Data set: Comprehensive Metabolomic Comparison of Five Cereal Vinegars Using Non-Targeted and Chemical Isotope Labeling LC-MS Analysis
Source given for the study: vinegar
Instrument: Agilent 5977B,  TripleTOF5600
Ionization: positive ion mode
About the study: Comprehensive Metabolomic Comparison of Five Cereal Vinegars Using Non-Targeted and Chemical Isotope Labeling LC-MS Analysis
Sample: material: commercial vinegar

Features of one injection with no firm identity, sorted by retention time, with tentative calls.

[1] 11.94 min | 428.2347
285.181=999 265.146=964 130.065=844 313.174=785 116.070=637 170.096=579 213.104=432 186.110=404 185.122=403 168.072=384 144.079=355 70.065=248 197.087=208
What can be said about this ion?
Fragments with one fitting formula: 130.065 C9H8N+, 116.070 C5H10NO2+, 70.065 C4H8N+.

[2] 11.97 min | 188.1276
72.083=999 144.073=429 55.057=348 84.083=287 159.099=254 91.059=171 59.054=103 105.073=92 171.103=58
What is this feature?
Tentative composition C9H18NO3+. Much of the strong signal is not assigned to this ion.

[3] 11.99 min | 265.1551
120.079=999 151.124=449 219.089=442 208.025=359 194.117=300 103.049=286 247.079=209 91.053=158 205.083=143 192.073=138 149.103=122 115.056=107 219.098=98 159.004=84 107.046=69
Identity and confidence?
Tentative composition C14H21N2O3+. This scan alone may not settle the call. Estimated probability 0.66.
Candidates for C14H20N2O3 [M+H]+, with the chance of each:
- 0.30 Phenylalanylvaline, CC(C)C(NC(=O)C(N)Cc1ccccc1)C(=O)O
- 0.70 not listed

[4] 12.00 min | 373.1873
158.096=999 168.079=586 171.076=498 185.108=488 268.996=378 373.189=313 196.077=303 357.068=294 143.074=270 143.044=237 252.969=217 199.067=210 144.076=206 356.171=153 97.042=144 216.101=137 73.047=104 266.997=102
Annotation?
Fragments with one fitting formula: 143.044 C5H7N2O3+.

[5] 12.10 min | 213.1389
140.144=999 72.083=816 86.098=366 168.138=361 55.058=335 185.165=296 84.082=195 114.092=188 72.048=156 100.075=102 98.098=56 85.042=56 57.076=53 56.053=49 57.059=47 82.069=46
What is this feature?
Fragments with one fitting formula: 98.098 C6H12N+, 86.098 C5H12N+.

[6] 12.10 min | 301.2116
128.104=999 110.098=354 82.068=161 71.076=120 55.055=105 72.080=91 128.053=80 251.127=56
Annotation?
Main product ions: 72.080 C4H10N+, 55.055 C4H7+. Tentative composition C15H29N2O4+. Much of the strong signal is not assigned to this ion.

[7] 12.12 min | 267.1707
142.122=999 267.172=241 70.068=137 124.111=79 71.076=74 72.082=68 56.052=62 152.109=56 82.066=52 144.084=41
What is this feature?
Assigned ions: 142.122 C8H16NO+, 124.111 C8H14N+, 82.066 C5H8N+. Ion C14H23N2O3+, likely [M+H]+ of C14H22N2O3; structure open. Estimated probability 0.80.
Candidates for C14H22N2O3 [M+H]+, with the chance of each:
- 0.30 CC(C)C1C(=O)N2CCCC2C(=O)N1C1CCOC1
- 0.03 CC(C)C(=O)C1CCCN1C(=O)C1CCCC(=O)N1 (in silico)
- 0.67 not listed

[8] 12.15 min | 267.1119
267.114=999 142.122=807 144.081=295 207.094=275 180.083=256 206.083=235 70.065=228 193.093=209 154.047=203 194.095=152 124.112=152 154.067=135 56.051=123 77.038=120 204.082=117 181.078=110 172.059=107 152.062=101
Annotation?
Fragments: 207.094 C14H11N2+, 144.081 C10H10N+, 70.065 C4H8N+. Tentative composition C16H15N2O2+.

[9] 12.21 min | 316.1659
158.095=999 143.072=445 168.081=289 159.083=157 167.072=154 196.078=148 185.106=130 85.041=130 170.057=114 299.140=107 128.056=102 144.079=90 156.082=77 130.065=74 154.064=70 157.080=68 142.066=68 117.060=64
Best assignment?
Neutral losses: NH3 to 299.140. Assigned ions: 299.140 C17H19N2O3+, 170.057 C6H8N3O3+, 168.081 C12H10N+. Tentative composition C17H22N3O3+.

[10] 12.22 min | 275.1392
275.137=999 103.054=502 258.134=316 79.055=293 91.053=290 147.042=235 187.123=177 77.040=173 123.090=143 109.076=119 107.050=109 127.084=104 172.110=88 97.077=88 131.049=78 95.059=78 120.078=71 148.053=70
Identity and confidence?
Fragments with one fitting formula: 103.054 C8H7+, 79.055 C6H7+, 77.040 C6H5+.

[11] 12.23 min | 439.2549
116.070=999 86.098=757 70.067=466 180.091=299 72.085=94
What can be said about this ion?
Ion C21H35N4O6+, likely [M+H]+ of C21H34N4O6; structure open. This scan alone may not settle the call. Estimated probability 0.79.

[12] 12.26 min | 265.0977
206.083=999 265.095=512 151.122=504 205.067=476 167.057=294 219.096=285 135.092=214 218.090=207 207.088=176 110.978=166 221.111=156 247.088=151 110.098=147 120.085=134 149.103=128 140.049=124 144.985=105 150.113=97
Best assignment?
Neutral losses: H2O to 247.088. Fragments with one fitting formula: 150.113 C6H16NO3+.

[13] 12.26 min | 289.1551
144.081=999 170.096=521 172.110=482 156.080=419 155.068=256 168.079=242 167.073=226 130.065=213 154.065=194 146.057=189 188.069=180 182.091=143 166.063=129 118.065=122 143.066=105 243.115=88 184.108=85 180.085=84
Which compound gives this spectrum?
Assigned ions: 170.096 C12H12N+, 156.080 C11H10N+, 144.081 C10H10N+. Ion C16H21N2O3+, likely [M+H]+ of C16H20N2O3; structure open. Estimated probability 0.86.

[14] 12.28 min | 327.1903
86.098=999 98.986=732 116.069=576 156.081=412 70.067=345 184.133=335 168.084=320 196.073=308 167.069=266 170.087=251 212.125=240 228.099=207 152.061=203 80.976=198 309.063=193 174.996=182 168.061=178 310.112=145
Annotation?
The ion is C16H27N2O5+. This scan alone may not settle the call.

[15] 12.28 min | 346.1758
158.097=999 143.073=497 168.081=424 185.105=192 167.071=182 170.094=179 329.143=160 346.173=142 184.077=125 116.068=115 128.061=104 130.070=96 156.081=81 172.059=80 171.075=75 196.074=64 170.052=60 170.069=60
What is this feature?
Fragments with one fitting formula: 158.097 C11H12N+, 156.081 C11H10N+.
